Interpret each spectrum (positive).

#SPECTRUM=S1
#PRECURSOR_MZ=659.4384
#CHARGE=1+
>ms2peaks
81.0701	20 <C6H9+>
84.0446	30 <C4H6NO+>
95.0856	38 <C7H11+>
101.0711	19 <C4H9N2O+>
129.0659	16 <C5H9N2O2+>
130.0500	56 <C5H8NO3+>
147.0765	47 <C5H11N2O3+>
155.0816	55 <C7H11N2O2+>
164.0707	40 <C9H10NO2+>
172.1082	20 <C7H14N3O2+>
214.1188	22 <C9H16N3O3+>
232.1294	83 <C9H18N3O4+>
283.1400	19 <C12H19N4O4+>
303.2680	100 <C21H35O+>
359.2949	39 <C24H39O2+>
377.3050	20 <C24H41O3+>
428.3162	21 <C27H42NO3+>
659.4389	25 <C36H59N4O7+ precursor>
Call: [M+H]+ of C36H58N4O7; a weak lead is Fusaristatin A, C=C1NC(=O)C(C)C(CCC(C)C(=O)C=CC(C)=CCCC(C)CCCCCC)OC(=O)C(CCC(N)=O)NC(=O)C(C)CNC1=O or something close to it. Estimated probability 0.69. Eluted at 17.5 min.
Structure candidates for C36H58N4O7 [M+H]+, most likely first: Fusaristatin A, C=C1NC(=O)C(C)C(CCC(C)C(=O)C=CC(C)=CCCC(C)CCCCCC)OC(=O)C(CCC(N)=O)NC(=O)C(C)CNC1=O: 0.69; not listed: 0.31

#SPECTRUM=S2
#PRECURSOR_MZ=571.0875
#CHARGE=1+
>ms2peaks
77.0977	4
148.1524	4
201.0403	4
227.2007	21
228.2048	15
243.2729	5
410.7993	5
441.0611	5 <C25H13O8+>
457.0555	7 <C25H13O9+>
485.0501	18
510.0564	8
511.0654	18 <C28H15O10+>
539.0634	15 <C29H15O11+>
540.0652	6
553.0727	40
556.0639	41 <C29H16O12+•>
571.0858	100 <C30H19O12+ precursor>
Call: Tentative composition C30H19O12+. Estimated probability 0.74. Eluted at 17.2 min.

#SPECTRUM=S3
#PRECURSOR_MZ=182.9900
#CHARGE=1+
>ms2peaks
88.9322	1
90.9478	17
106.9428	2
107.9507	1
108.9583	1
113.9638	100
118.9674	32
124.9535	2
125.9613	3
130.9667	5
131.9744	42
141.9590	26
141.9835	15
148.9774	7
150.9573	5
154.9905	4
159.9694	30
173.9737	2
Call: Reads as inorganic or metal-containing ion. Estimated probability 0.80. Eluted at 17.7 min.

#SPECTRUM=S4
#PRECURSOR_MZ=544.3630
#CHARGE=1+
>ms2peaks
81.0702	13 <C6H9+>
83.0858	12 <C6H11+>
88.0393	23 <C3H6NO2+>
93.0700	13 <C7H9+>
95.0855	9 <C7H11+>
107.0857	28 <C8H11+>
134.0448	64 <C4H8NO4+>
135.1170	8 <C10H15+>
145.1013	11 <C11H13+>
155.0850	9 <C12H11+>
157.1014	42 <C12H13+>
163.1486	8 <C12H19+>
173.0963	43 <C12H13O+>
175.1122	41 <C12H15O+>
187.1120	8 <C13H15O+>
272.0680	100 <C15H12O5+•>
273.0708	81
377.3199	12 <C28H41+>
Call: Tentative composition C32H50NO6+. Estimated probability 0.53. Eluted at 17.4 min.
Structure candidates for C32H46O6 [M+NH4]+, most likely first: leptomycin A, CC(C=CC1OC(=O)C=CC1C)=CC(C)CC=CC(C)=CC(C)C(=O)C(C)C(O)C(C)CC(C)=CC(=O)O: 0.19; CCC(C=CC1CC=CC(=O)O1)=CC(C)CC=CC(C)=CC(C)C(=O)C(C)C(O)C(C)CC(C)=CC(=O)O: 0.09; not listed: 0.72

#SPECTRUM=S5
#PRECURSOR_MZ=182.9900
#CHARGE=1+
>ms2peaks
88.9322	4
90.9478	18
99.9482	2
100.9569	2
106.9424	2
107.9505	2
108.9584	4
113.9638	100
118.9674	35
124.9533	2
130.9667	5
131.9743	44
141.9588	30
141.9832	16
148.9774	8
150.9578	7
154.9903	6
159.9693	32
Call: Reads as inorganic or metal-containing ion. Estimated probability 0.80. Eluted at 17.6 min.

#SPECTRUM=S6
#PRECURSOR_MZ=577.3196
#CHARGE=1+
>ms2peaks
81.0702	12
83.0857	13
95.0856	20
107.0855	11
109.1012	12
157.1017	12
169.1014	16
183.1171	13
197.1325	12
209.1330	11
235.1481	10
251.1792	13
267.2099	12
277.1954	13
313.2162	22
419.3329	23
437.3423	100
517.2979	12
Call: Neutral losses: C2H4O2 to 517.2979. Low-mass fragments fit 169.1014 C13H13+, 157.1017 C12H13+, 109.1012 C8H13+, 107.0855 C8H11+, 95.0856 C7H11+, 83.0857 C6H11+, 81.0702 C6H9+. Candidate ion formulas, none certain: C32H51O5P2+ 0.20; C35H45O7+ 0.12. Eluted at 17.7 min.

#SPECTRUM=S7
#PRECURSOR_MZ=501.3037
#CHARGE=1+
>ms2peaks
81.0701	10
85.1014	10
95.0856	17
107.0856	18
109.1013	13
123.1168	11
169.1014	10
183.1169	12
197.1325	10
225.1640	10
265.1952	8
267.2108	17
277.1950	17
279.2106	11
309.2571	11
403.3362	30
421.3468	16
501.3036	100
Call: Neutral losses: SO3 to 421.3468. Low-mass fragments fit 169.1014 C13H13+, 123.1168 C9H15+, 109.1013 C8H13+, 107.0856 C8H11+, 95.0856 C7H11+, 85.1014 C6H13+, 81.0701 C6H9+. Candidate ion formulas, none certain: C30H45O4S+ 0.20. Eluted at 17.8 min.

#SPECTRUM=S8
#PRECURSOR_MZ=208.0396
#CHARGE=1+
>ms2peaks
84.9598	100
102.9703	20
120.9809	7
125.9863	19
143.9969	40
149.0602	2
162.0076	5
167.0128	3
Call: Probably not a sample metabolite as such: calcium adduct ion, CaC7H10N3O2+. Estimated probability 0.80. Eluted at 17.3 min.

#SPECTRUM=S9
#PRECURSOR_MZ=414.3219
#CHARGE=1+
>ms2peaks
85.1013	23 <C6H13+>
89.0598	39
90.1185	2
93.0699	6 <C7H9+>
95.0490	1
101.9349	1
121.0648	59 <C8H9O+>
133.0860	24
147.0806	7 <C10H11O+>
165.0912	40 <C10H13O2+>
177.1118	5
183.1015	3
209.1171	12 <C12H17O3+>
227.1283	3
247.2068	3
271.1540	100 <C14H23O5+>
291.2330	6
397.2960	12 <C23H41O5+>
Call: Ion C23H44NO5+, likely [M+NH4]+ of C23H40O5; structure open. Estimated probability 1.00. Eluted at 17.4 min.
Structure candidates for C23H40O5 [M+NH4]+, most likely first: CCCCCCC(C)(C)c1ccc(OCCOCCOCCOCCO)cc1: 0.30; not listed: 0.70

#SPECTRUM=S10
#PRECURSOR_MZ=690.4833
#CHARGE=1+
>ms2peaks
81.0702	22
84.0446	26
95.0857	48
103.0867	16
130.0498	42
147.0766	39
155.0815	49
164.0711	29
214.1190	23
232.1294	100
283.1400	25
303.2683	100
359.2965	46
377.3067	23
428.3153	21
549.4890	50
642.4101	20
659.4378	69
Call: Low-mass fragments fit 147.0766 C5H11N2O3+, 130.0498 C5H8NO3+, 103.0867 C4H11N2O+, 95.0857 C7H11+, 84.0446 C4H6NO+, 81.0702 C6H9+. Eluted at 17.5 min.

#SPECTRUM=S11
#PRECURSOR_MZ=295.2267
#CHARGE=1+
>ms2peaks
79.0544	20 <C6H7+>
81.0336	21 <C5H5O+>
81.0701	28 <C6H9+>
93.0699	33 <C7H9+>
95.0491	23 <C6H7O+>
95.0855	22 <C7H11+>
105.0699	19 <C8H9+>
107.0855	24 <C8H11+>
109.1012	16 <C8H13+>
119.0854	13 <C9H11+>
121.1011	15 <C9H13+>
133.1011	19 <C10H13+>
135.1169	14 <C10H15+>
147.1169	16 <C11H15+>
149.1326	17 <C11H17+>
151.1117	39 <C10H15O+>
161.1326	20 <C12H17+>
277.2160	100 <C18H29O2+>
Call: Ion C18H31O3+, likely [M+H]+ of C18H30O3; structure open. Class: Fatty Acyls. Estimated probability 0.97. Eluted at 17.1 min.

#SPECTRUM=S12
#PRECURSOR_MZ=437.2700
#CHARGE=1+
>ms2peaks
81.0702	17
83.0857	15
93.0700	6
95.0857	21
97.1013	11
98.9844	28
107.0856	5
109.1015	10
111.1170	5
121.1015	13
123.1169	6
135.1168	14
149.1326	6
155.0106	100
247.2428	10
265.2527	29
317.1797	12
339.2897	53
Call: Low-mass fragments fit 149.1326 C11H17+, 135.1168 C10H15+, 123.1169 C9H15+, 121.1015 C9H13+, 109.1015 C8H13+, 97.1013 C7H13+, 95.0857 C7H11+, 93.0700 C7H9+, 83.0857 C6H11+, 81.0702 C6H9+. Eluted at 17.5 min.

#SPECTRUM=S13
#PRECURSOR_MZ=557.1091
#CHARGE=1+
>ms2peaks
144.1019	4
376.3034	3
427.0805	3 <C25H15O7+>
469.0909	13 <C27H17O8+>
496.0780	44 <C28H16O9+•>
497.0870	12 <C28H17O9+>
510.0526	21
511.0628	5
513.1168	17 <C29H21O9+>
524.0763	6 <C29H16O10+•>
525.0818	53 <C29H17O10+>
526.0916	36 <C29H18O10+•>
539.0985	55 <C30H19O10+>
557.1077	100 <C30H21O11+ precursor>
Call: Ion C30H21O11+, likely [M+H]+ of C30H20O11; structure open. Estimated probability 0.70. Eluted at 17.3 min.

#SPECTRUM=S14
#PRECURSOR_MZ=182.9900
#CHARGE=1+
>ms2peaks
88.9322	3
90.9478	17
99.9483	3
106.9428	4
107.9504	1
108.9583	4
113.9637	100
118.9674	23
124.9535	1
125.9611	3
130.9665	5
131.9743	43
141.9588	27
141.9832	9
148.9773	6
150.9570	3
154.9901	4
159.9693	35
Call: Reads as inorganic or metal-containing ion. Estimated probability 0.80. Eluted at 17.1 min.

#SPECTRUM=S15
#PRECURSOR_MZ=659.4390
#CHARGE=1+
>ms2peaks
84.0444	17 <C4H6NO+>
95.0856	16 <C7H11+>
103.0865	22 <C4H11N2O+>
123.0804	11 <C8H11O+>
129.0656	21 <C5H9N2O2+>
130.0501	38 <C5H8NO3+>
147.0765	35 <C5H11N2O3+>
185.0920	10 <C8H13N2O3+>
212.1280	11 <C11H18NO3+>
214.1181	23 <C9H16N3O3+>
215.1026	10 <C9H15N2O4+>
232.1293	100 <C9H18N3O4+>
283.2423	11 <C21H31+>
301.2512	22
339.2681	11 <C24H35O+>
357.2793	16 <C24H37O2+>
400.3198	20
428.3174	10 <C27H42NO3+>
Call: [M+H]+ of C36H58N4O7; a weak lead is Fusaristatin A, C=C1NC(=O)C(C)C(CCC(C)C(=O)C=CC(C)=CCCC(C)CCCCCC)OC(=O)C(CCC(N)=O)NC(=O)C(C)CNC1=O or something close to it. Estimated probability 0.50. Eluted at 17.2 min.
Structure candidates for C36H58N4O7 [M+H]+, most likely first: Fusaristatin A, C=C1NC(=O)C(C)C(CCC(C)C(=O)C=CC(C)=CCCC(C)CCCCCC)OC(=O)C(CCC(N)=O)NC(=O)C(C)CNC1=O: 0.21; not listed: 0.79

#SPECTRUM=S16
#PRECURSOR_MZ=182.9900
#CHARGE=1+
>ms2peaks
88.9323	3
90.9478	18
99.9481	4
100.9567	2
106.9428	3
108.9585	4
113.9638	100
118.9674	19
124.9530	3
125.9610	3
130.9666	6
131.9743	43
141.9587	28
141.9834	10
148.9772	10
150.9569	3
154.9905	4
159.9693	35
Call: Reads as inorganic or metal-containing ion. Estimated probability 0.80. Eluted at 17.3 min.

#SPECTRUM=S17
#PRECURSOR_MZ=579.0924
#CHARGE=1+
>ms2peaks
86.9859	3
132.9527	3
303.0829	3
428.8598	3
496.1599	3
531.0681	16 <C29H16NaO9+>
548.0706	100 <C29H17NaO10+•>
579.0881	13 <C30H20NaO11+ precursor>
Call: Tentative composition C30H20NaO11+. Another ion of the same compound would help confirm this. Estimated probability 0.86. Eluted at 17.1 min.

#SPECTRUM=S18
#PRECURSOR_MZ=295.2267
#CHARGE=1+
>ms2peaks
79.0545	15 <C6H7+>
81.0337	15 <C5H5O+>
81.0700	22 <C6H9+>
93.0699	26 <C7H9+>
95.0492	25 <C6H7O+>
95.0858	17 <C7H11+>
105.0700	17 <C8H9+>
107.0856	24 <C8H11+>
109.1014	12 <C8H13+>
119.0855	11 <C9H11+>
121.1012	13 <C9H13+>
133.1014	16 <C10H13+>
135.1166	12 <C10H15+>
147.1169	17 <C11H15+>
149.1325	16 <C11H17+>
151.1118	37 <C10H15O+>
161.1328	23 <C12H17+>
277.2161	100 <C18H29O2+>
Call: Ion C18H31O3+, likely [M+H]+ of C18H30O3; structure open. Class: Fatty Acyls. Estimated probability 0.97. Eluted at 17.2 min.

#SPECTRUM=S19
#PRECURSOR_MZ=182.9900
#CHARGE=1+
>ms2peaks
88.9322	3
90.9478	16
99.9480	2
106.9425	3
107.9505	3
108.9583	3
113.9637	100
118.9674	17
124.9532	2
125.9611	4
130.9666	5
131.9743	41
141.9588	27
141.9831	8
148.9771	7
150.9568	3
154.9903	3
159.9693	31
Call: Reads as inorganic or metal-containing ion. Estimated probability 0.80. Eluted at 17.2 min.

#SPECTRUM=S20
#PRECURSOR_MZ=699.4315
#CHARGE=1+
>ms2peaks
95.0856	3 <C7H11+>
123.0531	4 <C4H8N2NaO+>
142.9385	3
152.0320	2 <C5H7NNaO3+>
196.0586	10 <C7H11NNaO4+>
279.0946	15
303.2689	13 <C21H35O+>
307.0901	13
324.1163	55 <C12H19N3NaO6+>
398.3044	12
403.8239	2
494.8357	2
526.2192	3
534.2089	2
549.3257	3
552.4117	3
587.7590	2
699.4305	100 <C36H60N4NaO8+ precursor>
Call: Tentative composition C36H60N4NaO8+. Another ion of the same compound would help confirm this. Estimated probability 0.71. Eluted at 17.3 min.

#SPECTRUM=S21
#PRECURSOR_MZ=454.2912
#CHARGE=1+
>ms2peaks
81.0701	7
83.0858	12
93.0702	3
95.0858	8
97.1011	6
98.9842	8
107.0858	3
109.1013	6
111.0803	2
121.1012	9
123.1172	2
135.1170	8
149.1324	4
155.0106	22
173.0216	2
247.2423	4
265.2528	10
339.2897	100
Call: The ion is C21H45NO7P+. Eluted at 17.3 min.

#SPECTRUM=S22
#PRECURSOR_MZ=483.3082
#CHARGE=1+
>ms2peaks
151.0729	3 <C7H12NaO2+>
231.0992	4 <C12H16NaO3+>
355.2245	11 <C21H32NaO3+>
405.1261	2
406.2349	3
421.2723	2
437.3136	3
465.3071	11
483.3076	100 <C28H44NaO5+ precursor>
Call: Ion C28H44NaO5+, likely [M+Na]+ of C28H44O5; structure open. This scan alone may not settle the call. Estimated probability 0.81. Eluted at 17.7 min.

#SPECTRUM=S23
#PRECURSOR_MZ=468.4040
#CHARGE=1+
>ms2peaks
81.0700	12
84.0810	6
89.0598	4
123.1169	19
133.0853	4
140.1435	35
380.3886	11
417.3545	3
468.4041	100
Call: Low-mass fragments fit 140.1435 C9H18N+, 123.1169 C9H15+, 89.0598 C4H9O2+, 84.0810 C5H10N+, 81.0700 C6H9+. Eluted at 17.1 min.

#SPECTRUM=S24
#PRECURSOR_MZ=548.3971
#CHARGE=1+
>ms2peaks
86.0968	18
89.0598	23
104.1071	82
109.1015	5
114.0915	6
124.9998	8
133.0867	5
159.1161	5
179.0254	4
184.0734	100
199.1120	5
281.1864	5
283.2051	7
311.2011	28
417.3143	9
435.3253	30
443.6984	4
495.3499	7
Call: Low-mass fragments fit 133.0867 C6H13O3+, 104.1071 C5H14NO+, 89.0598 C4H9O2+, 86.0968 C5H12N+. Eluted at 17.1 min.

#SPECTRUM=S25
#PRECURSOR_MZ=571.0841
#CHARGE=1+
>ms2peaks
457.0551	4 <C25H13O9+>
465.0565	4
481.0509	5
482.0618	4
483.0707	7 <C27H15O9+>
485.0505	17
510.0639	20
511.0646	16 <C28H15O10+>
522.0574	5
524.0730	11 <C29H16O10+•>
525.0823	6 <C29H17O10+>
526.0518	5
538.0534	18
539.0536	20
540.0753	14
553.0718	57
556.0627	39 <C29H16O12+•>
571.0837	100 <C30H19O12+ precursor>
Call: Ion C30H19O12+, likely [M+H]+ of C30H18O12; structure open. Estimated probability 0.85. Eluted at 17.1 min.
Structure candidates for C30H18O12 [M+H]+, most likely first: 3,4,3',4'-Bisdehydroxanthomegnin, COC1=C(C2=C(OC)C(=O)c3cc4cc(C)oc(=O)c4c(O)c3C2=O)C(=O)c2c(cc3cc(C)oc(=O)c3c2O)C1=O: 0.08; 1,1'-bislunatin, COc1cc(O)c2c(c1)C(=O)c1c(c(O)cc(O)c1-c1c(O)cc(O)c3c1C(=O)c1cc(OC)cc(O)c1C3=O)C2=O: 0.07; not listed: 0.85

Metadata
Source: Fusarium culmorum
MS platform: Q-Exactive
Study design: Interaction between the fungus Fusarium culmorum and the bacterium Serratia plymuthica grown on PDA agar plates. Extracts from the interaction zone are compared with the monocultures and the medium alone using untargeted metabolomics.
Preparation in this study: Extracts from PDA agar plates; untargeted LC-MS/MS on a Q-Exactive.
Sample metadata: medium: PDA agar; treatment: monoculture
Project: Fusarium - Serratia Interaction
